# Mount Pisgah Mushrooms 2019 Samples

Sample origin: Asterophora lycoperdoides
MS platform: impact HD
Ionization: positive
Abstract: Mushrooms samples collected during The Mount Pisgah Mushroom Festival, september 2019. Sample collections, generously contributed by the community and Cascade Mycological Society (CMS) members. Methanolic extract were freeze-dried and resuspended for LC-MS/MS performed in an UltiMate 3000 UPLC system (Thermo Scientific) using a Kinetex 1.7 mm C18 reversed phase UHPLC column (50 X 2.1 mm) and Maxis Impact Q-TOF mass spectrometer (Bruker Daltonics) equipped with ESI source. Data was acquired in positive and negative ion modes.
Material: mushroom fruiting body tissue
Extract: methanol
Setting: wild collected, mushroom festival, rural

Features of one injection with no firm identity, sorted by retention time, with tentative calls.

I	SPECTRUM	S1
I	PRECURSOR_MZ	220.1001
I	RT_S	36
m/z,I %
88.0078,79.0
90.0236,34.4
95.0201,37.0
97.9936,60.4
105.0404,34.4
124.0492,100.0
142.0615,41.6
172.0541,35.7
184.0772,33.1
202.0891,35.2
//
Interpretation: Neutral losses: H2O to 202.0891. No formula scored well. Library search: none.

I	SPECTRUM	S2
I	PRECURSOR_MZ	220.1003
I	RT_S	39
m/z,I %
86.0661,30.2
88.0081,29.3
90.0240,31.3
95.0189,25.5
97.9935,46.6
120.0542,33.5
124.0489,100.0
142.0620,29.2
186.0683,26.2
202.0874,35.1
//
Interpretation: No formula scored well. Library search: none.

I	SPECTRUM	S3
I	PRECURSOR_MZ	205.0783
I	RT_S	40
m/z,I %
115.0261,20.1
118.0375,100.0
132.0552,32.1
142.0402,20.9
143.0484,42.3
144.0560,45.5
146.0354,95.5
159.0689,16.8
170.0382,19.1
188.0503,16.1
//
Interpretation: Neutral losses: NH3 to 188.0503. No formula scored well. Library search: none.

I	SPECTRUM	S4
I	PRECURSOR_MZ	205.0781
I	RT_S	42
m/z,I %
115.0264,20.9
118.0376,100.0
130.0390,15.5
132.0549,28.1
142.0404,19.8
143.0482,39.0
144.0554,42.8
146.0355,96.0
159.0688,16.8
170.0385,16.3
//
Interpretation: No formula scored well. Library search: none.

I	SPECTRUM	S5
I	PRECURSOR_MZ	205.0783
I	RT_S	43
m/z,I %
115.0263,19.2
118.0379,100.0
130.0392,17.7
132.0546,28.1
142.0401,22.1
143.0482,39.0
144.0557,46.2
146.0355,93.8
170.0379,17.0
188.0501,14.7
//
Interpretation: Neutral losses: NH3 to 188.0501. No formula scored well. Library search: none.

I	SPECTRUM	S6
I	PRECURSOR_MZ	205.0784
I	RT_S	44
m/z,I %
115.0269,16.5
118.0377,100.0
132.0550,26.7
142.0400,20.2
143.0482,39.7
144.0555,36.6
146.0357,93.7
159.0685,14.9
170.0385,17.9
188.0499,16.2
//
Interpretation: No formula scored well. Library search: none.

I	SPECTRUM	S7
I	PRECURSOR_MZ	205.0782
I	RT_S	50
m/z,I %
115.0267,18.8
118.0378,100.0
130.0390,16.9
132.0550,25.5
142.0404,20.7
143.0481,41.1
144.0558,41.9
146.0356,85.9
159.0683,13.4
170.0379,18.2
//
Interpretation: No formula scored well. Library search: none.

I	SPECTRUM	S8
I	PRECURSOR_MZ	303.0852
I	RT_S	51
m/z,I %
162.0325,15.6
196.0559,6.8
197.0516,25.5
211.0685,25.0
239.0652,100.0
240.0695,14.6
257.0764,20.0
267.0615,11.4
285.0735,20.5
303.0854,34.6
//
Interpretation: Neutral losses: H2O to 285.0735. No formula scored well. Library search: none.

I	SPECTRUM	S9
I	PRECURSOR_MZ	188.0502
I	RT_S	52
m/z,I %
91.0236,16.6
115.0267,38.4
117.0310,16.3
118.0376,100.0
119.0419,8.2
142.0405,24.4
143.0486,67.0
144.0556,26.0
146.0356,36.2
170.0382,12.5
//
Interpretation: Neutral losses: H2O to 170.0382. No formula scored well. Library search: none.

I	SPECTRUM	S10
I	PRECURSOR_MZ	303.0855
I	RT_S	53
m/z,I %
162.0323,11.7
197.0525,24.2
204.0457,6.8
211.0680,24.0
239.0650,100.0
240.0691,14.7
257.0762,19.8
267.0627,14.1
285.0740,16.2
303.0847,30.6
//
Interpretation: Neutral losses: H2O to 285.0740, 2 H2O to 267.0627. No formula scored well. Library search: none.

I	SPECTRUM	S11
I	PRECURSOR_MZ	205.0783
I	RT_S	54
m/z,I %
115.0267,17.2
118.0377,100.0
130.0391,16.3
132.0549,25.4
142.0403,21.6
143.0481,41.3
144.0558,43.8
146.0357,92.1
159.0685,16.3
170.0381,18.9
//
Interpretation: No formula scored well. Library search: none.

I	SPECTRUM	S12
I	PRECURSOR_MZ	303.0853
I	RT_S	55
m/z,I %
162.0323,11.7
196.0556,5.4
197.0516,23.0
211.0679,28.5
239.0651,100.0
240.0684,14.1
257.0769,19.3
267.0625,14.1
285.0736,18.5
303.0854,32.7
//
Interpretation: Neutral losses: H2O to 285.0736, 2 H2O to 267.0625. Tentative formulas, best first: C12H19N2O3S2+ (score 0.09, explains 74%). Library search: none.

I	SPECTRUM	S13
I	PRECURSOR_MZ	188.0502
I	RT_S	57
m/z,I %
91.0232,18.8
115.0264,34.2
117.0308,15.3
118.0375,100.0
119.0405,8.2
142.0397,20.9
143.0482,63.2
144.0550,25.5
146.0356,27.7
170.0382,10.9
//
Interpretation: Neutral losses: H2O to 170.0382. No formula scored well. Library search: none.

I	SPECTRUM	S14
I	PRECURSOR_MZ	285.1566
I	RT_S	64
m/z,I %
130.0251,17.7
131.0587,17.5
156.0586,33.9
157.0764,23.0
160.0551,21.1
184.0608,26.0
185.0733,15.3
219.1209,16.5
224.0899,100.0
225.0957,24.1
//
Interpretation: No formula scored well. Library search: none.

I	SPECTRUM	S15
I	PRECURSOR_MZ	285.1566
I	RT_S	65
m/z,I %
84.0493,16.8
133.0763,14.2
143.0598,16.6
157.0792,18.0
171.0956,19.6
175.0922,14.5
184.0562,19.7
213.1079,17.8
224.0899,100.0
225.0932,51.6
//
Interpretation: By mass alone: 133.0763 C8H9N2+. No formula scored well. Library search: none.

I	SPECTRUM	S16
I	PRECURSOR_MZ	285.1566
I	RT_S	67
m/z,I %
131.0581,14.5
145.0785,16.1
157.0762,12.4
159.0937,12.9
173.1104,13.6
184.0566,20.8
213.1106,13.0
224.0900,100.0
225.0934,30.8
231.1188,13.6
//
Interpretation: No formula scored well. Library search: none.

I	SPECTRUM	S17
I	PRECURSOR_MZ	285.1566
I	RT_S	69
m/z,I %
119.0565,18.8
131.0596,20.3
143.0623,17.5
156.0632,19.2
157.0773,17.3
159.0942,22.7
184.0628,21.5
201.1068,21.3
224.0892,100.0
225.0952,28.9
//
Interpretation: By mass alone: 131.0596 C8H7N2+. No formula scored well. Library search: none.

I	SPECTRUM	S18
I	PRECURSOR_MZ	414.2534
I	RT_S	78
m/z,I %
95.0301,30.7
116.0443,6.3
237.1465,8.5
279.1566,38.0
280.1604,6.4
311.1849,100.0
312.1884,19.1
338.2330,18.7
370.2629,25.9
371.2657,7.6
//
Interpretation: Neutral losses: CO2 to 370.2629. No formula scored well. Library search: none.

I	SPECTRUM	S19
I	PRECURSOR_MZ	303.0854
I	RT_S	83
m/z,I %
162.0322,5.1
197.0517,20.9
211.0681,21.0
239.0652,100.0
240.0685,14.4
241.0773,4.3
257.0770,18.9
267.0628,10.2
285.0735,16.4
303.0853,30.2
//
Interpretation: Neutral losses: H2O to 285.0735, 2 H2O to 267.0628. No formula scored well. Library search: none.

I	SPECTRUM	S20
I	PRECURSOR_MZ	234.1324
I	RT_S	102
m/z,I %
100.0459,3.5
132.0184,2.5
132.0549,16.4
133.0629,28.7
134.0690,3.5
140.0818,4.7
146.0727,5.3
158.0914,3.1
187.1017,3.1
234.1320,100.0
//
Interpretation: By mass alone: 140.0818 C6H10N3O+, 132.0549 C7H6N3+. No formula scored well. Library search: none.

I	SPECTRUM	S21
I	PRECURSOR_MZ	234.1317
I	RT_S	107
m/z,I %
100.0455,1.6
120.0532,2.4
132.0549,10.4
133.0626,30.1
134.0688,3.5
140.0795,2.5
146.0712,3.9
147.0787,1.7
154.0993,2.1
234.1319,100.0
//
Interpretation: No formula scored well. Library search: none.

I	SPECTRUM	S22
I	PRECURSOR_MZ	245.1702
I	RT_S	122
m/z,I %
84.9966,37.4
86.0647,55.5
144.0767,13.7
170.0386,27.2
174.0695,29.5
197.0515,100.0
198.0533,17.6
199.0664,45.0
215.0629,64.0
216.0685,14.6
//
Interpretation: By mass alone: 144.0767 C5H10N3O2+. No formula scored well. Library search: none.

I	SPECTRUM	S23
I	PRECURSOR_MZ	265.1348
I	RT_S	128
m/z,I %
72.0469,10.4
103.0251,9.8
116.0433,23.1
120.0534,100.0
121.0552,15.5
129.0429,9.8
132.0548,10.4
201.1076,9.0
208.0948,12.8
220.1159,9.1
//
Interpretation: No formula scored well. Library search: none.

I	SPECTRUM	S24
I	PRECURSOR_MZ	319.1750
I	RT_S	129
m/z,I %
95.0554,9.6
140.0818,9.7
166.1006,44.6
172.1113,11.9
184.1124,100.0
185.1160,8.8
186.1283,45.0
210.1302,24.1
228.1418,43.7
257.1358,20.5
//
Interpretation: By mass alone: 172.1113 C12H14N+, 140.0818 C6H10N3O+. No formula scored well. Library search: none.

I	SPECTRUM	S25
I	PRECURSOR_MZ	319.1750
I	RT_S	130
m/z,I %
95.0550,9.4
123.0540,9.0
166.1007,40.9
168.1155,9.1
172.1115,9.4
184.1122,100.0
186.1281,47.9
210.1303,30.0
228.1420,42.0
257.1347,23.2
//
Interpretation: By mass alone: 172.1115 C12H14N+. No formula scored well. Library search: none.

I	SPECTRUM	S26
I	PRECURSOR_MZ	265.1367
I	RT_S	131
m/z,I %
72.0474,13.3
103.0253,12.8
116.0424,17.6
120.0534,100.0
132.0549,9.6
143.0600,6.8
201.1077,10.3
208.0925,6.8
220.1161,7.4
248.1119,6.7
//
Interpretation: No formula scored well. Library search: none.

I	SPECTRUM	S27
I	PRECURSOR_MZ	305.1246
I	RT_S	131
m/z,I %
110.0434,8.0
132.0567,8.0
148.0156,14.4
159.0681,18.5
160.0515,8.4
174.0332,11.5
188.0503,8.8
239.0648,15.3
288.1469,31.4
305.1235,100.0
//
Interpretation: No formula scored well. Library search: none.

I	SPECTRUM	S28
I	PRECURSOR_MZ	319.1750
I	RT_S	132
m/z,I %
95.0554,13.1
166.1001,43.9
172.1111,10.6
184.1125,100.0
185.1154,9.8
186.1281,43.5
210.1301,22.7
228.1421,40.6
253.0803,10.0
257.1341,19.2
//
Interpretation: No formula scored well. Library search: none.

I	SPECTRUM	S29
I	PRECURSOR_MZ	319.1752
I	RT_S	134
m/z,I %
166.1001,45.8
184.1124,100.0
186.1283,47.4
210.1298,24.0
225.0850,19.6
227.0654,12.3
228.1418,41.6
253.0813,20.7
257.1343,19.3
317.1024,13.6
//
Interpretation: No formula scored well. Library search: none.

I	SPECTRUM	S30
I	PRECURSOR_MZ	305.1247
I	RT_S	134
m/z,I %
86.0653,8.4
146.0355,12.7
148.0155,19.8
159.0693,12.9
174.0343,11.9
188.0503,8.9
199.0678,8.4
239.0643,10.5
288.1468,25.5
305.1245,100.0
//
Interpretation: No formula scored well. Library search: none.
